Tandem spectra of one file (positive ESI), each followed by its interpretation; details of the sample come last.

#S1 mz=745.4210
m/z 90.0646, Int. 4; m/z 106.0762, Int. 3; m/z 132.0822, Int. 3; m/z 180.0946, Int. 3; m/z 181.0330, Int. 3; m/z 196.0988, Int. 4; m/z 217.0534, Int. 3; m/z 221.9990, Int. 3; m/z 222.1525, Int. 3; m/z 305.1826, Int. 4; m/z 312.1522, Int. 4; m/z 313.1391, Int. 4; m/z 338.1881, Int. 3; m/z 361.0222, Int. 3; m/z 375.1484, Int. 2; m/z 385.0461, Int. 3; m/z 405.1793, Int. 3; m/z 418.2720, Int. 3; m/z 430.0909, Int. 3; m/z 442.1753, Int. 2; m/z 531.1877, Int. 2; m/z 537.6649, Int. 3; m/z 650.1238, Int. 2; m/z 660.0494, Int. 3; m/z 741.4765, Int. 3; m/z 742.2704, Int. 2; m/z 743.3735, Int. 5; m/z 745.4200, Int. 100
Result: Ion formula probably C32H66NaO17+. This ion alone may not settle the call. Retention 2.3 min.

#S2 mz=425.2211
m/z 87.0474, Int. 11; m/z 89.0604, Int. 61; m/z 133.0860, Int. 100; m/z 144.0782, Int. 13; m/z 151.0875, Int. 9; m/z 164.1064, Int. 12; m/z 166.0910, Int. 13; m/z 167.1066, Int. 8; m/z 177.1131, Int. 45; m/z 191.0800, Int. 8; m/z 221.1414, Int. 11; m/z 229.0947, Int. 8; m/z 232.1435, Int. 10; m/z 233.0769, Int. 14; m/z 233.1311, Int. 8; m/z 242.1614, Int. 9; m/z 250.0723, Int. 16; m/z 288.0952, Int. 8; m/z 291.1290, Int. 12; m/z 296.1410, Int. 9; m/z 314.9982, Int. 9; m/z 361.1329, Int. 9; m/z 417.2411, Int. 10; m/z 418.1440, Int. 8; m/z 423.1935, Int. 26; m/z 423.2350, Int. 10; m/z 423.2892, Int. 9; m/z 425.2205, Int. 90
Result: Low-mass fragments fit 151.0875 C8H11N2O+, 133.0860 C6H13O3+, 89.0604 C4H9O2+. Formula: undetermined. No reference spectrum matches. Retention 2.4 min.

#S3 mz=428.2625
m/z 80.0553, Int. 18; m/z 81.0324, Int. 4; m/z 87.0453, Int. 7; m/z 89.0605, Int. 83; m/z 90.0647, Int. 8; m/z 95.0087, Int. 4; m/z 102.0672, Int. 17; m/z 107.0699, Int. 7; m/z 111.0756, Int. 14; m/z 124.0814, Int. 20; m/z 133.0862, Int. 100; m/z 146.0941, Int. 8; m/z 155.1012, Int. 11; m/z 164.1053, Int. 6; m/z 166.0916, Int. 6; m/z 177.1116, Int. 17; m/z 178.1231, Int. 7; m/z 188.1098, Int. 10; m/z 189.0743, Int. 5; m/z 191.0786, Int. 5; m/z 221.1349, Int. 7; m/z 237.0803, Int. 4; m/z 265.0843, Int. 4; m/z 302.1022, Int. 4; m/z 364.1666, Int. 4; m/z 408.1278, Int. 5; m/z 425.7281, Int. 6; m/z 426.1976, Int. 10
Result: Low-mass fragments fit 133.0862 C6H13O3+, 89.0605 C4H9O2+. Formula: undetermined. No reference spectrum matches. Retention 2.4 min.

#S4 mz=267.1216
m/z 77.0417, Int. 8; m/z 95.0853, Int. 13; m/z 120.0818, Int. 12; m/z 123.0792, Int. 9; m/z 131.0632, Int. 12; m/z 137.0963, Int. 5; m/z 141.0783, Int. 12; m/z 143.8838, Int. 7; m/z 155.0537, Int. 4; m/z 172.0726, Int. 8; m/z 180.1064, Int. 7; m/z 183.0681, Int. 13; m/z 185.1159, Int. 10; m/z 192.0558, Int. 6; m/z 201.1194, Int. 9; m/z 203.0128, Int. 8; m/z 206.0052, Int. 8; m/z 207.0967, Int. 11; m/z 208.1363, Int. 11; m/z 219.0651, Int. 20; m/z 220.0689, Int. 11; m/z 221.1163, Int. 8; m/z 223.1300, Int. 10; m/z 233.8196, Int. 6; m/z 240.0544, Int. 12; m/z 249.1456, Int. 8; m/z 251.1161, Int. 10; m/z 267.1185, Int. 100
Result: Mass differences fit CH2O2 to 221.1163. Low-mass fragments fit 172.0726 C6H10N3O3+, 137.0963 C9H13O+, 120.0818 C8H10N+. Formula: undetermined. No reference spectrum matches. Retention 2.4 min.

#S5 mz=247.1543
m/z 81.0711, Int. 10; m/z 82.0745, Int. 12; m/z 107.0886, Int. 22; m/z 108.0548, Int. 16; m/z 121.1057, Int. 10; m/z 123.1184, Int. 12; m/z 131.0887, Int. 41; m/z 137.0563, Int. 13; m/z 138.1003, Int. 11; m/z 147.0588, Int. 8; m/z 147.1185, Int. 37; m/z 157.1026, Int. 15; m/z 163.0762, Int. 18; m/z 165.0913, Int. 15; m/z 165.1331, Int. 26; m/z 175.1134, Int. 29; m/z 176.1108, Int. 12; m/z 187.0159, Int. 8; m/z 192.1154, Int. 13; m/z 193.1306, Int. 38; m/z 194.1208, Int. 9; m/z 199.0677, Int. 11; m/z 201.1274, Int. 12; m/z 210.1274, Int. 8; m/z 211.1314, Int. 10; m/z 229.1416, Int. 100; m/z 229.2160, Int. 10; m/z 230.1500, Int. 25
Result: Likely formula C12H22O5 ([M+H]+, ion C12H23O5+). Much of the strong signal is not assigned to this ion. Retention 2.5 min.

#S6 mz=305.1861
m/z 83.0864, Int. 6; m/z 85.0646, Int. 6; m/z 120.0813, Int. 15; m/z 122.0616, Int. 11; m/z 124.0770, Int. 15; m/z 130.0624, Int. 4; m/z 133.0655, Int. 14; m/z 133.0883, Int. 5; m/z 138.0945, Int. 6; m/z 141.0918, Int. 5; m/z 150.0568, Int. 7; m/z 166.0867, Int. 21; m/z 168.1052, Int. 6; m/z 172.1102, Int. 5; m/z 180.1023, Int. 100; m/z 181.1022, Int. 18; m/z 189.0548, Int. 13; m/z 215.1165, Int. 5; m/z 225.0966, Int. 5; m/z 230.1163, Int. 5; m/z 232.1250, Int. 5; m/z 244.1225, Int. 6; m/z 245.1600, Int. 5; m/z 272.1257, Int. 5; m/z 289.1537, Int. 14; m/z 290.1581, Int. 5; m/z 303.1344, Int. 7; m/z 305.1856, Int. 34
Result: Ion formula probably C17H25N2O3+. (p = 0.59). Retention 2.5 min.
Assigned peaks: m/z 83.0864 C6H11+; m/z 85.0646 C5H9O+; m/z 120.0813 C8H10N+ loss of C9H15NO3; m/z 124.0770 C7H10NO+ loss of C10H15NO2; m/z 133.0655 C9H9O+ loss of C8H16N2O2; m/z 141.0918 C8H13O2+ loss of C9H12N2O; m/z 166.0867 C9H12NO2+ loss of C8H13NO; m/z 180.1023 C10H14NO2+ loss of C7H11NO; m/z 181.1022 C14H13+ loss of C3H12N2O3; m/z 189.0548 C11H9O3+ loss of C6H16N2; m/z 305.1856 precursor

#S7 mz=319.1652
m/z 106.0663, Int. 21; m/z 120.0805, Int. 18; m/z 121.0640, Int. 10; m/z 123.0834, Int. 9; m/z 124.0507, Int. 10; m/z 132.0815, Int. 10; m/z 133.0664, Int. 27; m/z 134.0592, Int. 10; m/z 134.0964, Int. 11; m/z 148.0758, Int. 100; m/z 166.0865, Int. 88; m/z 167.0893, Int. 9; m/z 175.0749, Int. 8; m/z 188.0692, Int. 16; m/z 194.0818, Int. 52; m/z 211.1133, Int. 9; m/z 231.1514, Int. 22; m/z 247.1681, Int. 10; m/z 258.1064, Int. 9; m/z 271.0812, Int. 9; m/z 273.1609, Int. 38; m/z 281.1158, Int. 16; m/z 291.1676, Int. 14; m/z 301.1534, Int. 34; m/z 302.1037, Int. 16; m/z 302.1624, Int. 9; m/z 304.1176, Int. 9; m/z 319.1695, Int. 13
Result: Likely formula C17H22N2O4 ([M+H]+, ion C17H23N2O4+). (p = 0.87). Retention 2.5 min.
Assigned peaks: m/z 106.0663 C7H8N+; m/z 120.0805 C8H10N+ loss of C9H13NO4; m/z 132.0815 C9H10N+ loss of C8H13NO4; m/z 134.0964 C9H12N+ loss of C8H11NO4; m/z 148.0758 C9H10NO+ loss of C8H13NO3; m/z 166.0865 C9H12NO2+ loss of C8H11NO2; m/z 194.0818 C10H12NO3+ loss of C7H11NO; m/z 211.1133 C15H15O+ loss of C2H8N2O3; m/z 273.1609 C16H21N2O2+ loss of CH2O2; m/z 319.1695 precursor

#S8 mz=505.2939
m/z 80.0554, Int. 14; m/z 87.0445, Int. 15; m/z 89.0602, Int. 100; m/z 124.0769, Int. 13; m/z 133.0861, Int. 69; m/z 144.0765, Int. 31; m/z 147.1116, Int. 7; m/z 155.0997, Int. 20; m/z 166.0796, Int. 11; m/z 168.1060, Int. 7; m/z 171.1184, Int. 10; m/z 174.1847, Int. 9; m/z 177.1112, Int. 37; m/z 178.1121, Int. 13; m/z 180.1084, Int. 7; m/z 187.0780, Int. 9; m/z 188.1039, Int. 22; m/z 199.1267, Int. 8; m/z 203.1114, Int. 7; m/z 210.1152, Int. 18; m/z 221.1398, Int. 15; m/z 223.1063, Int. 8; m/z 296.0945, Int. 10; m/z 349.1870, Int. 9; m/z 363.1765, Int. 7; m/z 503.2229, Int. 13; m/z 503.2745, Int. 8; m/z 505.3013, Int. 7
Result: Low-mass fragments fit 133.0861 C6H13O3+, 89.0602 C4H9O2+, 87.0445 C4H7O2+. Formula: undetermined. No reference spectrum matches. Retention 2.5 min.

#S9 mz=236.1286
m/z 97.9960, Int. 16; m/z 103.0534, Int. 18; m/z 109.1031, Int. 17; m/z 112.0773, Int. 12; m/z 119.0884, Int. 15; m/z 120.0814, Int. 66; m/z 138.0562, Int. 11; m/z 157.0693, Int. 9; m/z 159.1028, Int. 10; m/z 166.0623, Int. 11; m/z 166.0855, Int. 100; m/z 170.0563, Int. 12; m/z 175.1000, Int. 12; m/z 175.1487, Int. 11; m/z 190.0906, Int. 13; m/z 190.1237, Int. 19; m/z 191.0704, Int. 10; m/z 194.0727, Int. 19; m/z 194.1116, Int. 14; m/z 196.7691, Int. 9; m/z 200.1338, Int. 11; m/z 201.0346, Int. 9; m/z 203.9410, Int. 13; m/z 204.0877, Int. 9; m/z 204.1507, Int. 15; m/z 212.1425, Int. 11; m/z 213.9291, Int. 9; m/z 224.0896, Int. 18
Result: Likely formula C13H17NO3 ([M+H]+, ion C13H18NO3+). Retention 2.5 min.

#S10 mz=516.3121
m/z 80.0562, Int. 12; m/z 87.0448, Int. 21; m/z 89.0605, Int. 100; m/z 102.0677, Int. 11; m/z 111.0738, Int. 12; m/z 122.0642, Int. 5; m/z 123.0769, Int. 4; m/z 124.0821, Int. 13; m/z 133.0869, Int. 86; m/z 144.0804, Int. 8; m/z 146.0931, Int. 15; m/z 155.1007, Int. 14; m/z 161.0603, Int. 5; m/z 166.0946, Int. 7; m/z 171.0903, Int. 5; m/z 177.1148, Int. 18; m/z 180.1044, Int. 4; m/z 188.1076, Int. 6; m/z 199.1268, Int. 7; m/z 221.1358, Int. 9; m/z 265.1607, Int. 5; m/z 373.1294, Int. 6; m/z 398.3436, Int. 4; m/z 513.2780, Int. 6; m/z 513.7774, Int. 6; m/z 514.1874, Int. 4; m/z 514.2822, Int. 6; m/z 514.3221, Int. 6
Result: Low-mass fragments fit 146.0931 C5H12N3O2+, 133.0869 C6H13O3+, 89.0605 C4H9O2+, 87.0448 C4H7O2+. Formula: undetermined. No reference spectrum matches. Retention 2.5 min.

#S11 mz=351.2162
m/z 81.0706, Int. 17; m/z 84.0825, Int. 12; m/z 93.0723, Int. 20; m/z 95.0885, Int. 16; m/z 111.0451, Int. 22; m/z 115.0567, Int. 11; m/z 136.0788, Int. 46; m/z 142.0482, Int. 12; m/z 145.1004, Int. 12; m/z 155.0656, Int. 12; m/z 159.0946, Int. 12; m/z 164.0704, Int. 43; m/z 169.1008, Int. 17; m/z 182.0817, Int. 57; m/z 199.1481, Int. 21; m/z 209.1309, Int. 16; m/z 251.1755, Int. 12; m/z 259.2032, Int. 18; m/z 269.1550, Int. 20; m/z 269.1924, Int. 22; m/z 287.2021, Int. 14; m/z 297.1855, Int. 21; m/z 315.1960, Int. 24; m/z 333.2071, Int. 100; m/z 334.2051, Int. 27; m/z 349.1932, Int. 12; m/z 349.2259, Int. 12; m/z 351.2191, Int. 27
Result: Mass differences fit H2O to 333.2071, 2 H2O to 315.1960, 3 H2O to 297.1855, CH2O2 + H2O to 287.2021. Low-mass fragments fit 81.0706 C6H9+. Formula: undetermined. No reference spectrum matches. Retention 2.5 min.

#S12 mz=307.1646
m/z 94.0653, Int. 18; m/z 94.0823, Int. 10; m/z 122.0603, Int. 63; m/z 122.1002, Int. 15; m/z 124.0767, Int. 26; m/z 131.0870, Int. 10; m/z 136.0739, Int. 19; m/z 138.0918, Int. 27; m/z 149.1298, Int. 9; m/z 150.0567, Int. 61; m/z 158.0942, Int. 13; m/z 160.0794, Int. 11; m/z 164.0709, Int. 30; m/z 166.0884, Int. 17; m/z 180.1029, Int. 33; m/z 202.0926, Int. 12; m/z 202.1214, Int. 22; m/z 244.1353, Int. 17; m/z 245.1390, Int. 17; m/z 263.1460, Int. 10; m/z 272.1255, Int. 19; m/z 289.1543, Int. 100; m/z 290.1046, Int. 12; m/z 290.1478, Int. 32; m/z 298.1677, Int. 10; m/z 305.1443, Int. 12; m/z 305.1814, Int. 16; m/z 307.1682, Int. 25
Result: Ion formula probably C16H23N2O4+. The call may need more than this one scan. Retention 2.5 min.

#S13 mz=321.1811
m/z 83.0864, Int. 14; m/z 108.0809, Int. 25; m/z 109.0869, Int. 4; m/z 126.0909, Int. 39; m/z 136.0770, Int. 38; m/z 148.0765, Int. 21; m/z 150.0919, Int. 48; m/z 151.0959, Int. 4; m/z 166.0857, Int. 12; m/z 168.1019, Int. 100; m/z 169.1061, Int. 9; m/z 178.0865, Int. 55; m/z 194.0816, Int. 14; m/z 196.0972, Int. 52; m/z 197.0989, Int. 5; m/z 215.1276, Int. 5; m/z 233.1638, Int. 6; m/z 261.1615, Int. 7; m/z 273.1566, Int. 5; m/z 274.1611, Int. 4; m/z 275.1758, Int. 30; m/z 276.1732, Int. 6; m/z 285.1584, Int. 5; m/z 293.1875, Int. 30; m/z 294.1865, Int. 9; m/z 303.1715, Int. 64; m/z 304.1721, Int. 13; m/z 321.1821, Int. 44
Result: Likely formula C17H24N2O4 ([M+H]+, ion C17H25N2O4+). (p = 0.90). Retention 2.6 min.
Assigned peaks: m/z 83.0864 C6H11+; m/z 108.0809 C7H10N+; m/z 126.0909 C7H12NO+ loss of C10H13NO3; m/z 136.0770 C8H10NO+ loss of C9H15NO3; m/z 148.0765 C9H10NO+ loss of C8H15NO3; m/z 150.0919 C9H12NO+ loss of C8H13NO3; m/z 168.1019 C9H14NO2+ loss of C8H11NO2; m/z 178.0865 C10H12NO2+ loss of C7H13NO2; m/z 194.0816 C10H12NO3+ loss of C7H13NO; m/z 196.0972 C10H14NO3+ loss of C7H11NO; m/z 261.1615 C15H21N2O2+ loss of C2H4O2; m/z 275.1758 C16H23N2O2+ loss of CH2O2; m/z 293.1875 C16H25N2O3+ loss of CO; m/z 303.1715 C17H23N2O3+ loss of H2O; m/z 321.1821 precursor

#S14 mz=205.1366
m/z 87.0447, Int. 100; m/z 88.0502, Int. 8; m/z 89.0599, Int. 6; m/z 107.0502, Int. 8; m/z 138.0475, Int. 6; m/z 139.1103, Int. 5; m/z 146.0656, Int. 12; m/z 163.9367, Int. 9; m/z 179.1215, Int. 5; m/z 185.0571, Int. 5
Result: Formula: undetermined. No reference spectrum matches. Retention 2.6 min.

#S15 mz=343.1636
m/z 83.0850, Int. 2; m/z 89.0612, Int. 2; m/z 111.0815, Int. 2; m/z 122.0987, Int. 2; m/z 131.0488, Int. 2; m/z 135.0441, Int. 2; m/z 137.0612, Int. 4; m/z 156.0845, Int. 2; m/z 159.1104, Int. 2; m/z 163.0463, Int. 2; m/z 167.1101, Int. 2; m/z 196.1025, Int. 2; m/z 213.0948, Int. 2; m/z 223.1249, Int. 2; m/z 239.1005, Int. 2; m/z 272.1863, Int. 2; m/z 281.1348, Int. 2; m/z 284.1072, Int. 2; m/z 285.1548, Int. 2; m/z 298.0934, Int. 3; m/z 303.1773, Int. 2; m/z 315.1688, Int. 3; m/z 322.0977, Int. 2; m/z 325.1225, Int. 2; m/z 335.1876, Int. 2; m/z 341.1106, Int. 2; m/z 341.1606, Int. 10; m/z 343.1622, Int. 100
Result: Mass differences fit CO to 315.1688. Formula: undetermined. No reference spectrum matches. Retention 2.6 min.

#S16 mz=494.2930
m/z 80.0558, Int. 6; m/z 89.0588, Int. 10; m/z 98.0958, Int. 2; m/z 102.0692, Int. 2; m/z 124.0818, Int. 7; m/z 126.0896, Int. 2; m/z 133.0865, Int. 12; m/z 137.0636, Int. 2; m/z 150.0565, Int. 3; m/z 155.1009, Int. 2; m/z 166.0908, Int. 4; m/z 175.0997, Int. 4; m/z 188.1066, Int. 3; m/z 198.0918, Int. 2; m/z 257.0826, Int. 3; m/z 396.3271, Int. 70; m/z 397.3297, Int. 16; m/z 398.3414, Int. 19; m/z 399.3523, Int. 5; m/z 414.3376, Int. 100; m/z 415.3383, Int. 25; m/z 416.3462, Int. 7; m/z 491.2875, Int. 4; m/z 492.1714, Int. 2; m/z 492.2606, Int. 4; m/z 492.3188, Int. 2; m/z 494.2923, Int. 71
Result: Mass differences fit SO3 to 414.3376. Low-mass fragments fit 133.0865 C6H13O3+. Formula: undetermined. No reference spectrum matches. Retention 2.6 min.

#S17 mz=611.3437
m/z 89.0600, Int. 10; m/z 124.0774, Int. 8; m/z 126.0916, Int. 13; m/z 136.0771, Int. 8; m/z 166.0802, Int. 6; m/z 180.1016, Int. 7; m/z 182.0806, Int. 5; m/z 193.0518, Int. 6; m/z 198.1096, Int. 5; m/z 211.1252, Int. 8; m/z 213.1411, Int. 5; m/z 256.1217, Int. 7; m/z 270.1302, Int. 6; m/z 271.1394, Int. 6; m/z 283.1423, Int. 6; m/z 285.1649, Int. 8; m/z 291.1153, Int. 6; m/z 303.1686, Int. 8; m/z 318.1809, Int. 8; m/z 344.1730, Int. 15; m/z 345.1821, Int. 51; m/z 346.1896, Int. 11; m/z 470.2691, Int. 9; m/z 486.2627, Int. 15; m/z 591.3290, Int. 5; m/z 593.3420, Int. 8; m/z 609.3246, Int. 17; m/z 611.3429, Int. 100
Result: Ion formula probably C33H47N4O7+. The call may need more than this one scan. (p = 0.70). Retention 2.6 min.
Assigned peaks: m/z 126.0916 C7H12NO+; m/z 136.0771 C8H10NO+; m/z 180.1016 C8H12N4O+•; m/z 182.0806 C7H10N4O2+•; m/z 198.1096 C5H16N3O5+; m/z 256.1217 C15H16N2O2+•; m/z 270.1302 C8H20N3O7+; m/z 283.1423 C14H21NO5+•; m/z 285.1649 C22H21+; m/z 345.1821 C19H25N2O4+; m/z 346.1896 C19H26N2O4+•; m/z 470.2691 C28H38O6+•; m/z 486.2627 C26H36N3O6+ loss of C7H11NO; m/z 611.3429 precursor

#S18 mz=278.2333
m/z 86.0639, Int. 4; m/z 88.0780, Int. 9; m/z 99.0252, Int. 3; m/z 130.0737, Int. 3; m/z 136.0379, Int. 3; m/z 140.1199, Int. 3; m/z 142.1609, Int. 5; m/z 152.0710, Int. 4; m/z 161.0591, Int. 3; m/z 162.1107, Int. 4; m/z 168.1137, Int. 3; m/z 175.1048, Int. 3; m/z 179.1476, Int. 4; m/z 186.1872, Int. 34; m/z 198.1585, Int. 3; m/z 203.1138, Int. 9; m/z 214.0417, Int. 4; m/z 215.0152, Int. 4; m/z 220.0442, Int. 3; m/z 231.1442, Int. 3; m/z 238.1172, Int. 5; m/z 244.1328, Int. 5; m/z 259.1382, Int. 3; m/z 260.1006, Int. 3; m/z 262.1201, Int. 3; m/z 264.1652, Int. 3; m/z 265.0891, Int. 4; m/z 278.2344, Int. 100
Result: Formula: undetermined. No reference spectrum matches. Retention 2.7 min.

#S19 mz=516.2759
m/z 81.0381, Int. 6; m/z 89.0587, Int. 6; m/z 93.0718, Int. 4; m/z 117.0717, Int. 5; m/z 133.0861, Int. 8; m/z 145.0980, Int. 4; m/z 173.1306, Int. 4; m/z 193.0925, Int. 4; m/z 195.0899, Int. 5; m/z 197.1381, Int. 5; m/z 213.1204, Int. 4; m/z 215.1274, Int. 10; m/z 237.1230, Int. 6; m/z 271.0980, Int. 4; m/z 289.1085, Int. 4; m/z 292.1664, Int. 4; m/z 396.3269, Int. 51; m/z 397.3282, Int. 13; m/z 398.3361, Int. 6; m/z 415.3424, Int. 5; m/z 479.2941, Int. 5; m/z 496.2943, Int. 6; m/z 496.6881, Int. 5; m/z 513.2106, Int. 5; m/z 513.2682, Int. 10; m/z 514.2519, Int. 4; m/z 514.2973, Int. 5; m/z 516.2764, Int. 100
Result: Ion formula probably C27H43NNaO5S+. This ion alone may not settle the call. Retention 2.7 min.

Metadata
Sample origin: Homo sapiens
Instrument: maXis
Preparation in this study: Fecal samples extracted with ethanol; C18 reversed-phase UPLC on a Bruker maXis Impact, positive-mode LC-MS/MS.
Study design: Fecal samples from American Gut Project participants, a subset chosen for high or low plant consumption.
This injection: material: feces; extract: ethanol; method: C18 RP-UPLC, Bruker maXis Impact, positive mode
Data set: AGP high/low plant consumption subset
